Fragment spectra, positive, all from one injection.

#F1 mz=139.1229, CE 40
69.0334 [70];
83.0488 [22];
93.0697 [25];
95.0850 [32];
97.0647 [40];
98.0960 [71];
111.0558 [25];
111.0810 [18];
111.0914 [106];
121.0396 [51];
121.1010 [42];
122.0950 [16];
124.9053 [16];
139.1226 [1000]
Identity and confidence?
Composition C8H15N2+; not identified further. The spectrum may be mixed. Retention time: 23.2 min.

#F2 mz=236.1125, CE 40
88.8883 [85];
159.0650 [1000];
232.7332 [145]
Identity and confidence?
[M+NH4]+ of C9H14O6; a weak lead is triacetin, CC(=O)OCC(COC(C)=O)OC(C)=O or something close to it. Retention time: 23.2 min.
Chance of each structure for C9H14O6 [M+NH4]+: triacetin, CC(=O)OCC(COC(C)=O)OC(C)=O, p=41% | not listed, p=59%
Assigned peaks: m/z 159.0650 C7H11O4+ (C2H7NO2 lost)

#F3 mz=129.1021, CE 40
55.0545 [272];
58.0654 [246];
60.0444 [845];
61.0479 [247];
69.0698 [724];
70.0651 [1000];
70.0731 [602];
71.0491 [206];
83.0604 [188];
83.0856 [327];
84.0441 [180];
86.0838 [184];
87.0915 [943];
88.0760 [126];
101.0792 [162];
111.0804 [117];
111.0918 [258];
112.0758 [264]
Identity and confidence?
Ranked ion formulas (unconfirmed): C6H13N2O+ (82% of fragment height). Top candidate: [M+H]+ of C6H12N2O. Assuming C6H13N2O+: peaks explained: 112.0758 C6H10NO+, 111.0918 C6H11N2+, 88.0760 C4H10NO+, 87.0915 C4H11N2+, 84.0441 C4H6NO+, 83.0604 C4H7N2+, 71.0491 C4H7O+, 70.0651 C4H8N+, 69.0698 C5H9+, 60.0444 C2H6NO+, 58.0654 C3H8N+, 55.0545 C4H7+. Precursor loses C2H2O to 87.0915. The spectrum may be mixed. Retention time: 23.2 min.

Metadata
Acquired on: Thermo Q Exactive HF-X Orbitrap
Run type: pooled QC
Method: data-dependent MS/MS, positive mode
This injection: chromatography: HILIC; SeQuant ZIC- pHILIC (150 x 2.1mm,5um); material: Brain
Title: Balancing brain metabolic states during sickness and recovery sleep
